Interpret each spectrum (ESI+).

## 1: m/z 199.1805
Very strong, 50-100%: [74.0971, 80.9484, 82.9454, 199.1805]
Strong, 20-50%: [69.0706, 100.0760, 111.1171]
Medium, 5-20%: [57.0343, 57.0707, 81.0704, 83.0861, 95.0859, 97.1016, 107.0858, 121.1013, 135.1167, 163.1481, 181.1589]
Ion formula probably C11H23N2O+. Another ion of the same compound would help confirm this. RT = 1108 s.
Annotated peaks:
- m/z 57.0343 C3H5O+ loss of C8H18N2
- m/z 57.0707 C4H9+ loss of C7H14N2O
- m/z 69.0706 C5H9+ loss of C6H14N2O
- m/z 74.0971 C4H12N+ loss of C7H11NO
- m/z 81.0704 C6H9+ loss of C5H14N2O
- m/z 83.0861 C6H11+ loss of C5H12N2O
- m/z 95.0859 C7H11+ loss of C4H12N2O
- m/z 97.1016 C7H13+ loss of C4H10N2O
- m/z 100.0760 C5H10NO+ loss of C6H13N
- m/z 107.0858 C8H11+ loss of C3H12N2O
- m/z 111.1171 C8H15+ loss of C3H8N2O
- m/z 121.1013 C9H13+ loss of C2H10N2O
- m/z 135.1167 C10H15+ loss of CH8N2O
- m/z 199.1805 precursor

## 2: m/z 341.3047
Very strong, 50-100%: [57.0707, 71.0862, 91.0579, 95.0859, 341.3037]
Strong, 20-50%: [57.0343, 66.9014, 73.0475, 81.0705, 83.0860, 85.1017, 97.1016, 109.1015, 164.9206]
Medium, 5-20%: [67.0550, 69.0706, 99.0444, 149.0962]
Low-mass fragments fit 109.1015 C8H13+, 99.0444 C5H7O2+, 97.1016 C7H13+, 95.0859 C7H11+, 85.1017 C6H13+, 83.0860 C6H11+, 81.0705 C6H9+, 71.0862 C5H11+. RT = 1110 s

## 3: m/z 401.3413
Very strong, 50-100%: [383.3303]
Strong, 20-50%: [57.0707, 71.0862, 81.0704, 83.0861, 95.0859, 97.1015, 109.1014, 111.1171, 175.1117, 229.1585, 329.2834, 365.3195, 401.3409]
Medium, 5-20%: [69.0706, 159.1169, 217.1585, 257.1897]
Likely formula C27H44O2 ([M+H]+, ion C27H45O2+). RT = 1110 s.
Chance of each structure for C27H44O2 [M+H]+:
- 7alpha-Hydroxy-4-cholesten-3-one, CC(C)CCCC(C)C1CCC2C3C(O)C=C4CC(=O)CCC4(C)C3CCC12C: 9%
- CC(C)CCCC(C)C1CCC2C3CC(O)C4=CC(=O)CCC4(C)C3CCC12C: 9%
- CC(C)CCCC(C)C1CCC2C3C(O)CC4=CCC(=O)CC4(C)C3CCC12C: 3%
- none of these: 79%
Annotated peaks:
- m/z 57.0707 C4H9+
- m/z 69.0706 C5H9+
- m/z 71.0862 C5H11+
- m/z 81.0704 C6H9+
- m/z 83.0861 C6H11+
- m/z 95.0859 C7H11+
- m/z 97.1015 C7H13+
- m/z 109.1014 C8H13+
- m/z 111.1171 C8H15+
- m/z 159.1169 C12H15+
- m/z 175.1117 C12H15O+
- m/z 217.1585 C15H21O+ loss of C12H24O
- m/z 229.1585 C16H21O+ loss of C11H24O
- m/z 401.3409 precursor

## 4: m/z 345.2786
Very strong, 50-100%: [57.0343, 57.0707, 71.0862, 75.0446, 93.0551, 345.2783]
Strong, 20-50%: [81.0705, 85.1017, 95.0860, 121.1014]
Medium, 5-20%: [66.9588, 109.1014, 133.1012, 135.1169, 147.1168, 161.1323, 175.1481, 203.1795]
Ion formula probably C23H37O2+. RT = 1111 s.
Annotated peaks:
- m/z 57.0343 C3H5O+
- m/z 57.0707 C4H9+
- m/z 71.0862 C5H11+
- m/z 75.0446 C3H7O2+
- m/z 81.0705 C6H9+
- m/z 85.1017 C6H13+
- m/z 95.0860 C7H11+
- m/z 109.1014 C8H13+
- m/z 121.1014 C9H13+
- m/z 133.1012 C10H13+
- m/z 135.1169 C10H15+
- m/z 147.1168 C11H15+ loss of C12H22O2
- m/z 161.1323 C12H17+ loss of C11H20O2
- m/z 175.1481 C13H19+ loss of C10H18O2
- m/z 203.1795 C15H23+ loss of C8H14O2
- m/z 345.2783 precursor

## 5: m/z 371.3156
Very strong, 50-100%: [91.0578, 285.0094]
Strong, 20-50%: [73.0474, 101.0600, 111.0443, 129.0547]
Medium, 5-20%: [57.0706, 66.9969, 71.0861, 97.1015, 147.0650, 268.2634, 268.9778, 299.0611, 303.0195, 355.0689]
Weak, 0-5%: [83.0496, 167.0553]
Likely formula C22H42O4 ([M+H]+, ion C22H43O4+). Some main peaks are unassigned, so the spectrum may be mixed. RT = 1111 s

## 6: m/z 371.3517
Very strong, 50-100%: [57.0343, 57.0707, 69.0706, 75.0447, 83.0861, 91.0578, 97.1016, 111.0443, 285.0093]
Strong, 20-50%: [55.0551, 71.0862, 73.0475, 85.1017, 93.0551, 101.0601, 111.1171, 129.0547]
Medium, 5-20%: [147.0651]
Ion formula probably C23H47O3+. RT = 1114 s.
Annotated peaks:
- m/z 55.0551 C4H7+
- m/z 57.0343 C3H5O+
- m/z 57.0707 C4H9+
- m/z 69.0706 C5H9+
- m/z 71.0862 C5H11+
- m/z 75.0447 C3H7O2+
- m/z 83.0861 C6H11+
- m/z 85.1017 C6H13+
- m/z 93.0551 C3H9O3+
- m/z 97.1016 C7H13+
- m/z 101.0601 C5H9O2+
- m/z 111.1171 C8H15+

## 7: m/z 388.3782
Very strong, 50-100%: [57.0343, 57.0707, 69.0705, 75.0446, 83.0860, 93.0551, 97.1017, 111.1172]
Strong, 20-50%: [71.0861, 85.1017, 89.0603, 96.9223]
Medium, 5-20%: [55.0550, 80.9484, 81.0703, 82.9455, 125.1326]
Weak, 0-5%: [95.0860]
Likely formula C23H46O3 ([M+NH4]+, ion C23H50NO3+). RT = 1114 s.
Annotated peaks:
- m/z 55.0550 C4H7+
- m/z 57.0343 C3H5O+
- m/z 57.0707 C4H9+
- m/z 69.0705 C5H9+
- m/z 71.0861 C5H11+
- m/z 75.0446 C3H7O2+
- m/z 81.0703 C6H9+
- m/z 83.0860 C6H11+
- m/z 85.1017 C6H13+
- m/z 93.0551 C3H9O3+
- m/z 95.0860 C7H11+
- m/z 97.1017 C7H13+
- m/z 111.1172 C8H15+
- m/z 125.1326 C9H17+

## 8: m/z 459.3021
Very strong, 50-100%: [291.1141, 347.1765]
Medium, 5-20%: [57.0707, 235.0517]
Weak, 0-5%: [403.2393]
Ion formula probably C28H44O3P+. RT = 1114 s

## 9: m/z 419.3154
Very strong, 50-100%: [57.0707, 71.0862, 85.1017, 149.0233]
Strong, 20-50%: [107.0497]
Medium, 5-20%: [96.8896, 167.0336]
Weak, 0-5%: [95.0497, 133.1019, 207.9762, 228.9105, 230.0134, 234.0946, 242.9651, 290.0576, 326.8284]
Likely formula C26H42O4 ([M+H]+, ion C26H43O4+). RT = 1117 s.
Chance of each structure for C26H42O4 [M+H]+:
- Diisononyl phthalate, CC(C)CCCCCCOC(=O)c1ccccc1C(=O)OCCCCCCC(C)C: 30%
- 2-O-pentadecyl 1-O-propyl benzene-1,2-dicarboxylate, CCCCCCCCCCCCCCCOC(=O)c1ccccc1C(=O)OCCC: 8%
- Bis(3,5,5-trimethylhexyl) phthalate, CC(CCOC(=O)c1ccccc1C(=O)OCCC(C)CC(C)(C)C)CC(C)(C)C: 5%
- Dinonyl phthalate, CCCCCCCCCOC(=O)c1ccccc1C(=O)OCCCCCCCCC: 4%
- none of these: 53%
Annotated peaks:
- m/z 57.0707 C4H9+
- m/z 71.0862 C5H11+
- m/z 85.1017 C6H13+
- m/z 107.0497 C7H7O+
- m/z 149.0233 C8H5O3+
- m/z 167.0336 C8H7O4+

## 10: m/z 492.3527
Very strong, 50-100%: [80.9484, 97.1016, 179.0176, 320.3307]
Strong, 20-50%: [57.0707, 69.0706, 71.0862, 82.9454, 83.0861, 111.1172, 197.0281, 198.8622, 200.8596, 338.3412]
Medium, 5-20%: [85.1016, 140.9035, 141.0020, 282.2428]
Low-mass fragments fit 111.1172 C8H15+, 97.1016 C7H13+, 85.1016 C6H13+, 83.0861 C6H11+, 71.0862 C5H11+, 69.0706 C5H9+. RT = 1117 s

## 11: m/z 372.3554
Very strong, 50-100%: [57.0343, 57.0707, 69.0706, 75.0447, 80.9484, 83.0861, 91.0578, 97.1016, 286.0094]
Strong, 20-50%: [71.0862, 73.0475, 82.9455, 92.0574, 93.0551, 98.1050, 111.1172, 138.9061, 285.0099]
Ion formula probably C23H47O3+. What was isolated is the M+1 isotope of that ion. RT = 1120 s

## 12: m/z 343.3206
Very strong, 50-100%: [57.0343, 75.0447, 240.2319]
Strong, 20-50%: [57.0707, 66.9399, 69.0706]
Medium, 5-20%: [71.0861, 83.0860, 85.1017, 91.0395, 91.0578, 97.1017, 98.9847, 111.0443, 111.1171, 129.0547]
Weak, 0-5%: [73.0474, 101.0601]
Ion formula C21H43O3+; adduct and structure open. Likely class: Glycerolipids. RT = 1121 s.
Annotated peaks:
- m/z 57.0343 C3H5O+
- m/z 57.0707 C4H9+
- m/z 69.0706 C5H9+
- m/z 71.0861 C5H11+
- m/z 75.0447 C3H7O2+
- m/z 83.0860 C6H11+
- m/z 85.1017 C6H13+
- m/z 91.0395 C3H7O3+
- m/z 97.1017 C7H13+
- m/z 101.0601 C5H9O2+
- m/z 111.1171 C8H15+

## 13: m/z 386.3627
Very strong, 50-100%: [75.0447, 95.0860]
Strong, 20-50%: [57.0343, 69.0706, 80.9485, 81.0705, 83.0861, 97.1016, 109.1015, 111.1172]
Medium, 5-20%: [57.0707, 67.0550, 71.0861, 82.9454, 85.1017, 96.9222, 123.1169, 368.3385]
Likely formula C23H44O3 ([M+NH4]+, ion C23H48NO3+). RT = 1124 s.
Annotated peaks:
- m/z 57.0343 C3H5O+
- m/z 57.0707 C4H9+
- m/z 67.0550 C5H7+
- m/z 69.0706 C5H9+
- m/z 71.0861 C5H11+
- m/z 75.0447 C3H7O2+
- m/z 81.0705 C6H9+
- m/z 83.0861 C6H11+
- m/z 85.1017 C6H13+
- m/z 95.0860 C7H11+
- m/z 97.1016 C7H13+
- m/z 109.1015 C8H13+
- m/z 111.1172 C8H15+
- m/z 123.1169 C9H15+

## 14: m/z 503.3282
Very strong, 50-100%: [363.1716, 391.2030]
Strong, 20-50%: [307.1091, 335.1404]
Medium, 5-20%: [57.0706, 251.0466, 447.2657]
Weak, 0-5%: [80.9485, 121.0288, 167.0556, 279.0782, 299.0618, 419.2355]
Ion formula C30H48O4P+; adduct and structure open. RT = 1127 s

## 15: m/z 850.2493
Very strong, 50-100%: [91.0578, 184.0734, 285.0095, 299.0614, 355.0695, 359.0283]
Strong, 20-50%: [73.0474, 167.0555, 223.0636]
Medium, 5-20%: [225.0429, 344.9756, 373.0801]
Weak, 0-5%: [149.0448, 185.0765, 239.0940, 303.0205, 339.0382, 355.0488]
Reads as siloxane background ion. RT = 1127 s

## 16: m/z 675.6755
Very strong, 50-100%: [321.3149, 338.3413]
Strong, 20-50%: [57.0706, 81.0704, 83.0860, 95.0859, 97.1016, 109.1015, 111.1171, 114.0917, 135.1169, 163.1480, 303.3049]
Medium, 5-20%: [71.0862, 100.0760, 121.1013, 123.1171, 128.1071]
Ion formula C44H87N2O2+; adduct and structure open. Likely class: Fatty Acyls. RT = 1127 s.
Annotated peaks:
- m/z 57.0706 C4H9+
- m/z 71.0862 C5H11+
- m/z 81.0704 C6H9+
- m/z 83.0860 C6H11+
- m/z 95.0859 C7H11+
- m/z 97.1016 C7H13+
- m/z 100.0760 C5H10NO+
- m/z 109.1015 C8H13+
- m/z 111.1171 C8H15+
- m/z 114.0917 C6H12NO+
- m/z 121.1013 C9H13+
- m/z 123.1171 C9H15+
- m/z 128.1071 C7H14NO+
- m/z 135.1169 C10H15+
- m/z 163.1480 C12H19+
- m/z 303.3049 C22H39+

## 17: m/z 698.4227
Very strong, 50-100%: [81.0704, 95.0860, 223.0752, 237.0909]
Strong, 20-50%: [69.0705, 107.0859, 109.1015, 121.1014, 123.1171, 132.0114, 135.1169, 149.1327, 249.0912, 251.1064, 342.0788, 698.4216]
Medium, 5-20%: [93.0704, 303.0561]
Low-mass fragments fit 149.1327 C11H17+, 135.1169 C10H15+, 123.1171 C9H15+, 121.1014 C9H13+, 109.1015 C8H13+, 107.0859 C8H11+, 95.0860 C7H11+, 93.0704 C7H9+, 81.0704 C6H9+, 69.0705 C5H9+. RT = 1130 s

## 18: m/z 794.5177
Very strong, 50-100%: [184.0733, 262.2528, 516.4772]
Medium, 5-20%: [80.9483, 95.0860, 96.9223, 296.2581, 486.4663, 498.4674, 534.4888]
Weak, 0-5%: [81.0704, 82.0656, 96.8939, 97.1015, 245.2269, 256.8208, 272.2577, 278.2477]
Likely formula C40H76NO12P ([M+H]+, ion C40H77NO12P+). RT = 1131 s.
Annotated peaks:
- m/z 95.0860 C7H11+
- m/z 184.0733 C5H15NO4P+
- m/z 262.2528 C18H32N+
- m/z 498.4674 C34H60NO+
- m/z 534.4888 C34H64NO3+

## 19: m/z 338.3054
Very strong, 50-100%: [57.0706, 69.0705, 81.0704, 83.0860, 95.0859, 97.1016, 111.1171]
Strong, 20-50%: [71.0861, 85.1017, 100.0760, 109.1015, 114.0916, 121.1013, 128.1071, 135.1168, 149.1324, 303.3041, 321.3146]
Ion formula probably C21H40NO2+. RT = 1133 s.
Annotated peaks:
- m/z 57.0706 C4H9+
- m/z 69.0705 C5H9+
- m/z 71.0861 C5H11+
- m/z 81.0704 C6H9+
- m/z 83.0860 C6H11+
- m/z 85.1017 C6H13+
- m/z 95.0859 C7H11+
- m/z 97.1016 C7H13+
- m/z 100.0760 C5H10NO+
- m/z 109.1015 C8H13+
- m/z 111.1171 C8H15+
- m/z 114.0916 C6H12NO+
- m/z 121.1013 C9H13+
- m/z 128.1071 C7H14NO+
- m/z 135.1168 C10H15+
- m/z 149.1324 C11H17+ loss of C10H23NO2

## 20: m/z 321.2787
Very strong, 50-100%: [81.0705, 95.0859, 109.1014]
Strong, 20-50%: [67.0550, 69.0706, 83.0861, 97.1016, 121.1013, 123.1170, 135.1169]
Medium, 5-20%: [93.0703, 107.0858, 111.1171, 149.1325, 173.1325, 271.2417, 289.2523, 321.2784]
Tentatively the lipid FA 20:2;O methyl ester (C21H38O3, [M+H-H2O]+). RT = 1134 s.
Annotated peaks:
- m/z 67.0550 C5H7+
- m/z 69.0706 C5H9+
- m/z 81.0705 C6H9+
- m/z 83.0861 C6H11+
- m/z 93.0703 C7H9+
- m/z 95.0859 C7H11+
- m/z 97.1016 C7H13+
- m/z 107.0858 C8H11+
- m/z 109.1014 C8H13+
- m/z 111.1171 C8H15+
- m/z 121.1013 C9H13+
- m/z 123.1170 C9H15+ loss of C12H22O2
- m/z 135.1169 C10H15+ loss of C11H22O2
- m/z 149.1325 C11H17+ loss of C10H20O2
- m/z 173.1325 C13H17+ loss of C8H20O2
- m/z 321.2784 precursor

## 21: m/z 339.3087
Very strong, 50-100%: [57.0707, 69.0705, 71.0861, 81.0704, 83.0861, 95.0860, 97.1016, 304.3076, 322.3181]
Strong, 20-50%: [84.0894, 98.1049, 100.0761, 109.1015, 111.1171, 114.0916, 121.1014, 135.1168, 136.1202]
Ion formula probably C21H40NO2+. What was isolated is the M+1 isotope of that ion. RT = 1134 s

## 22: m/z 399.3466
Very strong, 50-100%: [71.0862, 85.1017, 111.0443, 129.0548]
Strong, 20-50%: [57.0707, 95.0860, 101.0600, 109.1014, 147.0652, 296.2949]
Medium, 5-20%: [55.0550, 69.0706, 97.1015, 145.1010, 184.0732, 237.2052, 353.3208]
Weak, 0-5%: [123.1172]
Likely formula C24H46O4 ([M+H]+, ion C24H47O4+). Likely class: Fatty Acyls. RT = 1134 s.
Chance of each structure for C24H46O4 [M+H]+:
- bis(7-methyloctyl) hexanedioate, CC(C)CCCCCCOC(=O)CCCCC(=O)OCCCCCCC(C)C: 16%
- dinonyl hexanedioate, CCCCCCCCCOC(=O)CCCCC(=O)OCCCCCCCCC: 3%
- none of these: 81%
Annotated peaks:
- m/z 55.0550 C4H7+
- m/z 57.0707 C4H9+
- m/z 69.0706 C5H9+
- m/z 71.0862 C5H11+
- m/z 85.1017 C6H13+
- m/z 95.0860 C7H11+
- m/z 97.1015 C7H13+
- m/z 101.0600 C5H9O2+
- m/z 109.1014 C8H13+
- m/z 111.0443 C6H7O2+
- m/z 123.1172 C9H15+
- m/z 129.0548 C6H9O3+
- m/z 145.1010 C11H13+
- m/z 147.0652 C6H11O4+

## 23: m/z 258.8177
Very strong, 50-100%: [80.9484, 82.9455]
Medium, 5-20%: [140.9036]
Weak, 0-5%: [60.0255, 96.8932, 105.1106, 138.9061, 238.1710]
Reads as inorganic or metal-containing ion. RT = 1134 s

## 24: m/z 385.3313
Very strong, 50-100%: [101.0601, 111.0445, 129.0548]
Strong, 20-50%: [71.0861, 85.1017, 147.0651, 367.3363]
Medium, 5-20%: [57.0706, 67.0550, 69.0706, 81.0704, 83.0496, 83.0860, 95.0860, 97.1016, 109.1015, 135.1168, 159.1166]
[M+H]+ of C23H44O4; a weak lead is 6-heptadecoxy-6-oxohexanoic acid, CCCCCCCCCCCCCCCCCOC(=O)CCCCC(=O)O or something close to it. RT = 1137 s.
Chance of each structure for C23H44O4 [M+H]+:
- 6-heptadecoxy-6-oxohexanoic acid, CCCCCCCCCCCCCCCCCOC(=O)CCCCC(=O)O: 32%
- 6-heptadecan-9-yloxy-6-oxohexanoic acid, CCCCCCCCC(CCCCCCCC)OC(=O)CCCCC(=O)O: 6%
- none of these: 62%
Annotated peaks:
- m/z 57.0706 C4H9+
- m/z 67.0550 C5H7+
- m/z 69.0706 C5H9+
- m/z 71.0861 C5H11+
- m/z 81.0704 C6H9+
- m/z 83.0496 C5H7O+
- m/z 83.0860 C6H11+
- m/z 85.1017 C6H13+
- m/z 95.0860 C7H11+
- m/z 97.1016 C7H13+
- m/z 101.0601 C5H9O2+
- m/z 109.1015 C8H13+
- m/z 111.0445 C6H7O2+
- m/z 129.0548 C6H9O3+
- m/z 135.1168 C10H15+
- m/z 147.0651 C6H11O4+
- m/z 159.1166 C12H15+

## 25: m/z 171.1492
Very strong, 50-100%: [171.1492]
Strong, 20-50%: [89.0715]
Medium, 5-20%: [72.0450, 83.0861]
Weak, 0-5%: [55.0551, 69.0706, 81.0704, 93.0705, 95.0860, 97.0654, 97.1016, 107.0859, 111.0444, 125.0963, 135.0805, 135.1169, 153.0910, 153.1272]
[M+H]+ of C9H18N2O; a weak lead is 3-Cyclohexyl-1,1-dimethylurea, CN(C)C(=O)NC1CCCCC1 or something close to it. RT = 1140 s.
Chance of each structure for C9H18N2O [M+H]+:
- 3-Cyclohexyl-1,1-dimethylurea, CN(C)C(=O)NC1CCCCC1: 31%
- none of these: 69%
Annotated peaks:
- m/z 55.0551 C4H7+ loss of C5H12N2O
- m/z 69.0706 C5H9+ loss of C4H10N2O
- m/z 72.0450 C3H6NO+ loss of C6H13N
- m/z 83.0861 C6H11+ loss of C3H8N2O
- m/z 89.0715 C3H9N2O+ loss of C6H10
- m/z 93.0705 C7H9+ loss of C2H10N2O
- m/z 95.0860 C7H11+ loss of C2H8N2O
- m/z 97.0654 C6H9O+ loss of C3H10N2
- m/z 97.1016 C7H13+ loss of C2H6N2O
- m/z 107.0859 C8H11+ loss of CH8N2O
- m/z 125.0963 C8H13O+ loss of CH6N2
- m/z 171.1492 precursor

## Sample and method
Study organism: Bathymodiolus antarcticus|1684310
Acquired on: Q Exactive
Preparation in this study: Gill filament tissue extracts analysed by UPLC-MS/MS on a Q Exactive.
Material: gill filament
Project: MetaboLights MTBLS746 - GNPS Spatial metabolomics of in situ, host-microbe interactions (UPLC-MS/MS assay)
Tags: GNPS Metabolomics MetaboLights
Repository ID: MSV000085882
